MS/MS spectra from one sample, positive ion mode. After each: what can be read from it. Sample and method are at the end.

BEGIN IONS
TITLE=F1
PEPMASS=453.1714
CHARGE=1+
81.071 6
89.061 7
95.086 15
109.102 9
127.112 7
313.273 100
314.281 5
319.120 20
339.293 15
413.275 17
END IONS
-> By mass alone: 127.112 C8H15O+, 109.102 C8H13+, 95.086 C7H11+, 89.061 C4H9O2+, 81.071 C6H9+. RT 299 s.

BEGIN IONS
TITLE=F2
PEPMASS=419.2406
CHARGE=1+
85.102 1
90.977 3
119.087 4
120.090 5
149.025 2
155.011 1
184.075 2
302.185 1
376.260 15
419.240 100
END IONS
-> Tentative composition C22H36NaO6+. Another ion of the same compound would help confirm this. RT 300 s.

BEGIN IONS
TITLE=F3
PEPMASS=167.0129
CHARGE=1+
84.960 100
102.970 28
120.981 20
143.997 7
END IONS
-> Likely inorganic or metal-containing ion. Estimated probability 0.80. RT 301 s.

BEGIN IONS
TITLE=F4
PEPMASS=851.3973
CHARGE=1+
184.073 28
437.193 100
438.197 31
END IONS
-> Tentative composition C48H60NaO12+. Estimated probability 0.73. RT 301 s.
Fragment ions: 184.073 C9H12O4+•

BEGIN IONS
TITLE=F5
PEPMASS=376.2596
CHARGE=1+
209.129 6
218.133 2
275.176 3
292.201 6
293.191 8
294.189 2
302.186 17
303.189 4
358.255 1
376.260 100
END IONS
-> Tentatively CC(C)(C)C(=O)Nc1cc(NC(=O)C(C)(C)C)cc(NC(=O)C(C)(C)C)c1 (C21H33N3O3, [M+H]+). Estimated probability 0.69. RT 305 s.
Fragment ions: 209.129 C11H17N2O2+ (C10H17NO lost); 275.176 C16H23N2O2+ (C5H11NO lost); 292.201 C16H26N3O2+ (C5H8O lost); 302.186 C17H24N3O2+ (C4H10O lost); 376.260 C21H34N3O3+ precursor
Possible structures for C21H33N3O3 [M+H]+ (probability): CC(C)(C)C(=O)Nc1cc(NC(=O)C(C)(C)C)cc(NC(=O)C(C)(C)C)c1, p=0.69; not listed, p=0.31

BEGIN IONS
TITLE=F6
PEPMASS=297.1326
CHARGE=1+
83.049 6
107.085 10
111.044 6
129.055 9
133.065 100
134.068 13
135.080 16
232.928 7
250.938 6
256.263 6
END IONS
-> Tentative composition C15H21O6+. Estimated probability 0.66. RT 306 s.
Fragment ions: 83.049 C5H7O+; 107.085 C8H11+ (C7H10O6 lost); 111.044 C6H7O2+ (C9H14O4 lost); 129.055 C6H9O3+ (C9H12O3 lost); 133.065 C9H9O+ (C6H12O5 lost); 135.080 C9H11O+ (C6H10O5 lost)

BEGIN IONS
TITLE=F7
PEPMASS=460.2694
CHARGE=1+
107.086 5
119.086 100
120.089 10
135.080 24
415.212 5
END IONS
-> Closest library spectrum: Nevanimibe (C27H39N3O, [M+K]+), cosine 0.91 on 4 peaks; too weak to name it. By mass alone: 119.086 C9H11+, 107.086 C8H11+. RT 307 s.

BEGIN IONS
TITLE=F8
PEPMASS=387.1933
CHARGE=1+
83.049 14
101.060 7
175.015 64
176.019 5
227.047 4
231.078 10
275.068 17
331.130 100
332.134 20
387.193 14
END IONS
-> Candidate ion formulas, none certain: C24H28NaO3+ (score 0.12, explains 77%). Neutral losses: C4H8 to 331.130. RT 307 s.

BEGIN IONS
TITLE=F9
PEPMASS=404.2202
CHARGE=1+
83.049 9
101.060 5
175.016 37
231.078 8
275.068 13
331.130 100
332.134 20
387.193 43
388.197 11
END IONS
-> Likely metal adduct ion. Estimated probability 0.57. RT 308 s.

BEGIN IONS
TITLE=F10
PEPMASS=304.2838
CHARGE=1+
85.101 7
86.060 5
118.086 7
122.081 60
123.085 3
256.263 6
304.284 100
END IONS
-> [M+H]+ of C17H37NO3; a weak lead is N,N-bis(2-hydroxyethyl)tridecan-1-amine oxide, CCCCCCCCCCCCC[N+]([O-])(CCO)CCO or something close to it. Estimated probability 0.69. RT 311 s.
Fragment ions: 85.101 C6H13+; 86.060 C4H8NO+; 118.086 C5H12NO2+ (C12H26O lost); 122.081 C4H12NO3+ (C13H26 lost); 256.263 C16H34NO+ (CH4O2 lost); 304.284 C17H38NO3+ precursor
Possible structures for C17H37NO3 [M+H]+ (probability): N,N-bis(2-hydroxyethyl)tridecan-1-amine oxide, CCCCCCCCCCCCC[N+]([O-])(CCO)CCO, p=0.69; not listed, p=0.31

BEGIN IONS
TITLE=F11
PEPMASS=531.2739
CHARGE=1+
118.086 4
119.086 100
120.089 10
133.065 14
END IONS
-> Candidate ion formulas, none certain: C29H40KN4O3+ (score 0.72, explains 100%). Top candidate: [M+K]+ of C29H40N4O3. If C29H40KN4O3+: peaks explained: 133.065 C9H9O+, 119.086 C9H11+, 118.086 C5H12NO2+. RT 312 s.

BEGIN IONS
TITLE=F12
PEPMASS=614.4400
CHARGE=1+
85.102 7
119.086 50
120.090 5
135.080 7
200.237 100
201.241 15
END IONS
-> By mass alone: 119.086 C9H11+, 85.102 C6H13+. RT 315 s.

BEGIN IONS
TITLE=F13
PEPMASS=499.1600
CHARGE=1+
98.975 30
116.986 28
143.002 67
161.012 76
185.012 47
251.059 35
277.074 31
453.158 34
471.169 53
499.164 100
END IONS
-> No annotation. RT 321 s.

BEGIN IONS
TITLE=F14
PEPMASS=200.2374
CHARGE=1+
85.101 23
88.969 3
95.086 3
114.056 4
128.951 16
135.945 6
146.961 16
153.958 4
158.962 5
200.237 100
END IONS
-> Tentative composition C13H30N+. RT 321 s.

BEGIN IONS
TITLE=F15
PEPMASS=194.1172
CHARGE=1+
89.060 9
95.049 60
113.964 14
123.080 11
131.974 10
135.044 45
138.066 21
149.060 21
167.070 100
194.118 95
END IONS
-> The ion is C11H16NO2+. RT 324 s.

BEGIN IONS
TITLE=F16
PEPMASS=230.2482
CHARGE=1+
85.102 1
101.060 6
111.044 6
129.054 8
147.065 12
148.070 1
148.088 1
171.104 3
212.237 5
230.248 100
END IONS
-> The ion is C14H32NO+. RT 324 s.

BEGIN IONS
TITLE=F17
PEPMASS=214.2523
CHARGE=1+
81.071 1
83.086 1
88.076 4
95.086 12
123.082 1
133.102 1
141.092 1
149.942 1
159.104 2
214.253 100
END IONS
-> The ion is C14H32N+. RT 327 s.

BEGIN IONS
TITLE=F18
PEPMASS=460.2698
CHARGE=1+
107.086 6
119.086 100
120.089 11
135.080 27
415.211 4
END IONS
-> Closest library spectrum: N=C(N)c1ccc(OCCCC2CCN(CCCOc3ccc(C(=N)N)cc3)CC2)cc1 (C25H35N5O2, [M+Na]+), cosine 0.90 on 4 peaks; too weak to name it. By mass alone: 119.086 C9H11+, 107.086 C8H11+. RT 330 s.

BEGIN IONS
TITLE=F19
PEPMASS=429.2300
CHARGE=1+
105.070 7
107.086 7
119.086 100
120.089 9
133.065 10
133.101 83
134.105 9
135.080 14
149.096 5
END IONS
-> Tentative composition C25H33O6+. A better scan would help confirm this. Estimated probability 0.57. RT 333 s.
Fragment ions: 105.070 C8H9+; 107.086 C8H11+; 119.086 C9H11+; 133.065 C9H9O+; 133.101 C10H13+; 135.080 C9H11O+; 149.096 C10H13O+

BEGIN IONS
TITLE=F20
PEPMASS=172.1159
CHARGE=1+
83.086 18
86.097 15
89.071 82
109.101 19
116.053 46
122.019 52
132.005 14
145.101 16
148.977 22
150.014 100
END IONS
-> Tentative composition C9H18NS+. Much of the strong signal is not assigned to this ion. RT 333 s.

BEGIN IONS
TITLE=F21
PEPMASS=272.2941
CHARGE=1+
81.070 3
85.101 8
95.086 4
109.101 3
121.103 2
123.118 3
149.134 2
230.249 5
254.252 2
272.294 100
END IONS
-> Tentative composition C17H38NO+. Estimated probability 0.62. RT 341 s.
Fragment ions: 81.070 C6H9+ (C11H29NO lost); 85.101 C6H13+ (C11H25NO lost); 95.086 C7H11+ (C10H27NO lost); 109.101 C8H13+ (C9H25NO lost); 230.249 C14H32NO+ (C3H6 lost); 272.294 C17H38NO+ precursor

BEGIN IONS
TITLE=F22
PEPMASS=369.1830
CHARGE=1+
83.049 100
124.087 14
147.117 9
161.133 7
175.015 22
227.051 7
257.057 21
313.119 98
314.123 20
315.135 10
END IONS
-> Neutral losses: C4H8 to 313.119. By mass alone: 161.133 C12H17+, 147.117 C11H15+. RT 342 s.

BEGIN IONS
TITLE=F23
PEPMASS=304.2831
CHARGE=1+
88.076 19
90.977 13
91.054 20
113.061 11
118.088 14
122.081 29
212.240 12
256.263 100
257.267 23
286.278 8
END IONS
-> Candidate ion formulas, none certain: C17H38NO3+ (score 0.23, explains 55%). By mass alone: 122.081 C4H12NO3+, 91.054 C7H7+, 88.076 C4H10NO+. RT 342 s.

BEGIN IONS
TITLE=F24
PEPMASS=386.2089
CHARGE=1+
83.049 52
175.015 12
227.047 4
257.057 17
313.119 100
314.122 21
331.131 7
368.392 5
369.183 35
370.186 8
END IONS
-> Tentative composition C19H33NO5P+. Estimated probability 0.64. RT 343 s.
Fragment ions: 83.049 C5H7O+; 175.015 C6H8O4P+; 227.047 C10H12O4P+ (C9H21NO lost); 257.057 C11H14O5P+ (C8H19N lost); 313.119 C15H22O5P+ (C4H11N lost); 369.183 C19H30O5P+ (NH3 lost)

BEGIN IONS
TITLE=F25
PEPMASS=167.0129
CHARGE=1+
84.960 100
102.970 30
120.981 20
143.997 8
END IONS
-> Likely inorganic or metal-containing ion. Estimated probability 0.80. RT 343 s.

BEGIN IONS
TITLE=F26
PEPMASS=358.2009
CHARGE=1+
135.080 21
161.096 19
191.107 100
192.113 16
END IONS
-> [M+NH4]+ of C21H24O4, probably Bisphenol A diglycidyl ether, CC(C)(c1ccc(OCC2CO2)cc1)c1ccc(OCC2CO2)cc1. Estimated probability 0.90. RT 345 s.
Fragment ions: 135.080 C9H11O+; 161.096 C11H13O+ (C10H15NO3 lost); 191.107 C12H15O2+ (*C(C)(C)c1ccc(OCC2CO2)cc1)
Possible structures for C21H24O4 [M+NH4]+ (probability): Bisphenol A diglycidyl ether, CC(C)(c1ccc(OCC2CO2)cc1)c1ccc(OCC2CO2)cc1, p=0.90; not listed, p=0.10

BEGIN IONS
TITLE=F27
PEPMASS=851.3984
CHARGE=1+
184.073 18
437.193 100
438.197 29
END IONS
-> Tentative composition C48H60NaO12+. Estimated probability 0.73. RT 347 s.
Fragment ions: 184.073 C9H12O4+•

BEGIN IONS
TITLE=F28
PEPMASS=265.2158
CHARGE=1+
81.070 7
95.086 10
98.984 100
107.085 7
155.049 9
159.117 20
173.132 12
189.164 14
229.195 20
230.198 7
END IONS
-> The ion is C17H29O2+. Much of the strong signal is not assigned to this ion. RT 350 s.

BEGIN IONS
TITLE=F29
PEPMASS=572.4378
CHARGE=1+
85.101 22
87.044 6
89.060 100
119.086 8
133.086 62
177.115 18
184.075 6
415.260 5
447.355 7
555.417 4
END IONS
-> [M+NH4]+ of C28H58O10; a weak lead is CCCCCCCCCCOCCOCCOCCOCCOCCOCCOCCOCCOCCO or something close to it. Estimated probability 0.50. RT 351 s.
Fragment ions: 85.101 C6H13+; 87.044 C4H7O2+; 89.060 C4H9O2+; 119.086 C9H11+; 133.086 C6H13O3+; 177.115 C11H15NO+•
Possible structures for C28H58O10 [M+NH4]+ (probability): CCCCCCCCCCOCCOCCOCCOCCOCCOCCOCCOCCOCCO, p=0.50; CC(C)CCCCCCCOCCOCCOCCOCCOCCOCCOCCOCCOCCO, p=0.04; not listed, p=0.46

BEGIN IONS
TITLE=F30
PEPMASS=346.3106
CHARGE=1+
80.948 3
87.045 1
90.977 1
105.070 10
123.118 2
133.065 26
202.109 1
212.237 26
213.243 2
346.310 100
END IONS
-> Likely formula C23H40NO ([M]+, ion C23H40NO+). Estimated probability 0.76. RT 351 s.
Fragment ions: 105.070 C8H9+; 133.065 C9H9O+; 212.237 C14H30N+ (C9H10O lost); 346.310 C23H40NO+ precursor
Possible structures for C23H40NO [M]+ (probability): CCCCCCCCCCCC[N+](C)(C)Cc1ccc(C(C)=O)cc1 (in silico), p=0.18; not listed, p=0.82

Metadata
Organisms in the study include: Homo sapiens, Propionibacterium acnes
Instrument: Q Exactive
Study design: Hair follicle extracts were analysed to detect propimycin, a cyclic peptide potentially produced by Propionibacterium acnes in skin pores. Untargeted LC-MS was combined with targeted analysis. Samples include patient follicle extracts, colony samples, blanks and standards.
Preparation in this study: Hair follicle extracts analysed by LC-MS/MS on a Q Exactive (untargeted); targeted detection on a triple quadrupole.
Title: hair follicles propimycin detection
MassIVE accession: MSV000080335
